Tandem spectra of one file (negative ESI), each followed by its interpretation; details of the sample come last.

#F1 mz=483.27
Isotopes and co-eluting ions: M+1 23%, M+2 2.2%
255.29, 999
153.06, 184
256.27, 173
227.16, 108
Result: Tentative composition C22H44O9P-. A better scan would help confirm this. Eluted at 40.5 min. Collision energy 35.

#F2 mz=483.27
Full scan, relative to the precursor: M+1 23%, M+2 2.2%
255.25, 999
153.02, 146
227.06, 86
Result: Tentative composition C22H44O9P-. A better scan would help confirm this. Eluted at 40.5 min. Collision energy 35.

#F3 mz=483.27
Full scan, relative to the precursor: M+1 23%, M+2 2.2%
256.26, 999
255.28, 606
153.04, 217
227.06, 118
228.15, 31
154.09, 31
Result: Tentative composition C22H44O9P-. A better scan would help confirm this. Eluted at 40.5 min. Collision energy 35.

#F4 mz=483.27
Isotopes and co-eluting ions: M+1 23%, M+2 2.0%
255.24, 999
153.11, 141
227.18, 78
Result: Tentative composition C22H44O9P-. Eluted at 40.6 min. Collision energy 35.

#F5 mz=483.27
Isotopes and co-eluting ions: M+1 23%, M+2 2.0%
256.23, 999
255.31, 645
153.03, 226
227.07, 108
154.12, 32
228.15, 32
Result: Tentatively the lipid LPG 16:0 (C22H45O9P, [M-H]-). A better scan would help confirm this. Eluted at 40.6 min. Collision energy 35.

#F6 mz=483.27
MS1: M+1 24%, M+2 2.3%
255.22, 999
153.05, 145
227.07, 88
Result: Tentative composition C22H44O9P-. A better scan would help confirm this. Eluted at 40.6 min. Collision energy 35.

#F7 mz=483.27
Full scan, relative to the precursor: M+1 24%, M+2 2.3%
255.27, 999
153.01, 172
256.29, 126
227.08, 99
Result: Tentatively the lipid LPG 16:0 (C22H45O9P, [M-H]-). A better scan would help confirm this. Eluted at 40.6 min. Collision energy 35.

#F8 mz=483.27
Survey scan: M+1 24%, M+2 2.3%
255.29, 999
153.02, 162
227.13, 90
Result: Tentative composition C22H44O9P-. A better scan would help confirm this. Eluted at 40.6 min. Collision energy 35.

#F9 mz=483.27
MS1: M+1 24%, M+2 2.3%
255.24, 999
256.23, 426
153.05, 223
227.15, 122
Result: Tentative composition C22H44O9P-. A better scan would help confirm this. Eluted at 40.6 min. Collision energy 35.

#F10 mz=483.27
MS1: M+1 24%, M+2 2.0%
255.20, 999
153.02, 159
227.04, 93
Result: Tentative composition C22H44O9P-. A better scan would help confirm this. Eluted at 40.6 min. Collision energy 35.

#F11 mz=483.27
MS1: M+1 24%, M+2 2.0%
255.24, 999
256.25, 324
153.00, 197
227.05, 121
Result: Tentative composition C22H44O9P-. A better scan would help confirm this. Eluted at 40.6 min. Collision energy 35.

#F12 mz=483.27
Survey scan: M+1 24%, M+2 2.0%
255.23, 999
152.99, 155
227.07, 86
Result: Tentatively the lipid LPG 16:0 (C22H45O9P, [M-H]-). Eluted at 40.7 min. Collision energy 35.

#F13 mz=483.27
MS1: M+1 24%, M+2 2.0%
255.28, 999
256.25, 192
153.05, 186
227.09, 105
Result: Tentative composition C22H44O9P-. A better scan would help confirm this. Eluted at 40.7 min. Collision energy 35.

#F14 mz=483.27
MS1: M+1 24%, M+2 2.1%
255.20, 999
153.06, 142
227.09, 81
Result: Tentative composition C22H44O9P-. A better scan would help confirm this. Eluted at 40.7 min. Collision energy 35.

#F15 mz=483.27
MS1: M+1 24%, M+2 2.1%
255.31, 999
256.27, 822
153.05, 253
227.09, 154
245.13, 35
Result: Tentative composition C22H44O9P-. A better scan would help confirm this. Eluted at 40.7 min. Collision energy 35.

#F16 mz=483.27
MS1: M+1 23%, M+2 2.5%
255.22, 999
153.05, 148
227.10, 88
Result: Tentative composition C22H44O9P-. A better scan would help confirm this. Eluted at 40.7 min. Collision energy 35.

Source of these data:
Listed for the study as a whole: Jatropha curcas, blank sample
Instrument: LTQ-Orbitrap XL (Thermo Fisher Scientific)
Sample metadata: organism: Jatropha curcas; tissue: fruit; dev stage: stage 1 (female flower-buds); isolate: KDRI2022_SE15_JC0001
Dataset: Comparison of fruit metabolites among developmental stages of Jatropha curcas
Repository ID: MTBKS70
